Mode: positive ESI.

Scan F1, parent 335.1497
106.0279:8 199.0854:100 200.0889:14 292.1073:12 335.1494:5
Formula candidates: C18H24ClN2O2+ (71% of fragment height). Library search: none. Eluted at 139 s.

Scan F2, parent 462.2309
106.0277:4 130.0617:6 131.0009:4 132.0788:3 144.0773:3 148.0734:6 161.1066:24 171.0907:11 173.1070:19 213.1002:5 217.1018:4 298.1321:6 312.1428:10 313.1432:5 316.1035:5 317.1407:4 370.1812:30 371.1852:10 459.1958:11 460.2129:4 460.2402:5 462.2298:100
No formula scored well. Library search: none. Eluted at 144 s.

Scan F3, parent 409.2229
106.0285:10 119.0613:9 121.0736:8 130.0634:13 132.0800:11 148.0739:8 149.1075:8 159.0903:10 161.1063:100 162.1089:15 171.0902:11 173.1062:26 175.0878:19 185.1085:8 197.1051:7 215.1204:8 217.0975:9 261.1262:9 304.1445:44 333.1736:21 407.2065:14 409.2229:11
No formula scored well. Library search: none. Eluted at 144 s.

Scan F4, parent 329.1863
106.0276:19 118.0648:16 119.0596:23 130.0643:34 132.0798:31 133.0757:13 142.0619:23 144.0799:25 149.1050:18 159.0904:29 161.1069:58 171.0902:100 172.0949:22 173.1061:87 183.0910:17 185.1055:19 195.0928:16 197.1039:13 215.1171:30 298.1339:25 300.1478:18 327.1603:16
By mass alone: 119.0596 C7H7N2+, 118.0648 C8H8N+. No formula scored well. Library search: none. Eluted at 149 s.

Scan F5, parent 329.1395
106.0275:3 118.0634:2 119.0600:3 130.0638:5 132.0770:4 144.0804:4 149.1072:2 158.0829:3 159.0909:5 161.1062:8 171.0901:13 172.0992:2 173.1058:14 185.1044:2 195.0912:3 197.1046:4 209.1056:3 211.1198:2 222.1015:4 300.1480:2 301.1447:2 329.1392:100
Mass differences fit CO to 301.1447. By mass alone: 119.0600 C7H7N2+. Formula candidates: C18H22N2O2P+ (79% of fragment height). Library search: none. Eluted at 152 s.

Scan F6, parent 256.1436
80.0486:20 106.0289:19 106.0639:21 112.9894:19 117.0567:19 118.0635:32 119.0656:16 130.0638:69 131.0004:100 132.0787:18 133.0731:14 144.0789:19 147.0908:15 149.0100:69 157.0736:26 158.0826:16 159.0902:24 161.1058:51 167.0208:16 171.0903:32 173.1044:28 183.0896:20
By mass alone: 147.0908 C9H11N2+, 118.0635 C8H8N+, 106.0639 C7H8N+, 80.0486 C5H6N+. No formula scored well. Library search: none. Eluted at 156 s.

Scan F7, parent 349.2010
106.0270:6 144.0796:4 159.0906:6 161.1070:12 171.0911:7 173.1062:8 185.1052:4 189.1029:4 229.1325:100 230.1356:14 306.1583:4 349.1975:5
No formula scored well. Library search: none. Eluted at 161 s.

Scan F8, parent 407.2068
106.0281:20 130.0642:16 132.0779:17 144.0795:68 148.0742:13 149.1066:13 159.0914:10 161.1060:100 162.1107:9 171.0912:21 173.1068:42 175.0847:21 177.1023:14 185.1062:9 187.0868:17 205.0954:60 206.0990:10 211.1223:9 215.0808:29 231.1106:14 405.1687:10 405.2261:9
By mass alone: 149.1066 C9H13N2+. No formula scored well. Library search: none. Eluted at 162 s.

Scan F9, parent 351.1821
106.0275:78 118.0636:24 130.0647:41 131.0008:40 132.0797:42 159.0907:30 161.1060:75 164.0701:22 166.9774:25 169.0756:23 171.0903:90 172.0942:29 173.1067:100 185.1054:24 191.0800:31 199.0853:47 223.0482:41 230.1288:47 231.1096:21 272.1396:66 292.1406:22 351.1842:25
By mass alone: 118.0636 C8H8N+. No formula scored well. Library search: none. Eluted at 169 s.

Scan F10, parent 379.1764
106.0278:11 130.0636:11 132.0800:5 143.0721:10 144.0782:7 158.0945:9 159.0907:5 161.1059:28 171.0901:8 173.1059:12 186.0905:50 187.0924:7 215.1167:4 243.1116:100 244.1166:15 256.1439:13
No formula scored well. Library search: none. Eluted at 175 s.

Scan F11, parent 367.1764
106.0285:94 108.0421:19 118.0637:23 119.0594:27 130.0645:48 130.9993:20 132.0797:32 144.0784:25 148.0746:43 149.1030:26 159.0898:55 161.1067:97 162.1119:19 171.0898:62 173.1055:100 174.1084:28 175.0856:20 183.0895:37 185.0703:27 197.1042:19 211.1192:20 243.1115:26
By mass alone: 119.0594 C7H7N2+, 118.0637 C8H8N+. No formula scored well. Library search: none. Eluted at 176 s.

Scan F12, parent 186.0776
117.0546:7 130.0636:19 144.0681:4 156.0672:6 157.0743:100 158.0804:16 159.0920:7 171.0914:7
By mass alone: 157.0743 C10H9N2+. No formula scored well. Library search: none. Eluted at 180 s.

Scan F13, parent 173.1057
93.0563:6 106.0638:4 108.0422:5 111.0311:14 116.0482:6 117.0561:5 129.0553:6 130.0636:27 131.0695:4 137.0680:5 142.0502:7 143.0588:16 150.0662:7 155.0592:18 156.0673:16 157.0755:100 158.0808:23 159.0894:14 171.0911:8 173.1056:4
Tentative composition C11H13N2+. (p = 0.79). Eluted at 180 s.
Peaks: 106.0638: C7H8N+ | 116.0482: C8H6N+ | 143.0588: C9H7N2+ | 157.0755: C10H9N2+

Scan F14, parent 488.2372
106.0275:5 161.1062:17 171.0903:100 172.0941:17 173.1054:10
No formula scored well. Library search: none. Eluted at 185 s.

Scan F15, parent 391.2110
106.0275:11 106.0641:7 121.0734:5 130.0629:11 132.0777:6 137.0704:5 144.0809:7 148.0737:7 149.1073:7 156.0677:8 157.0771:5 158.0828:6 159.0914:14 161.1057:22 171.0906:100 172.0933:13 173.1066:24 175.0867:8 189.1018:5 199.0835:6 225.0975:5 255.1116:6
By mass alone: 106.0641 C7H8N+. No formula scored well. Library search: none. Eluted at 195 s.

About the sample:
Species: Mus musculus
Instrument: maXis
Study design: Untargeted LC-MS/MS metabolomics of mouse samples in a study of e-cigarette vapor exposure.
Preparation in this study: Standard methanol extraction; Bruker maXis Impact, C18 reversed-phase UHPLC, positive-mode LC-MS/MS, 12 min gradient, 5 uL injection.
Extract: methanol
Method: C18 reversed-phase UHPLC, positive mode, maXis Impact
Dataset: SEED - - E-cig
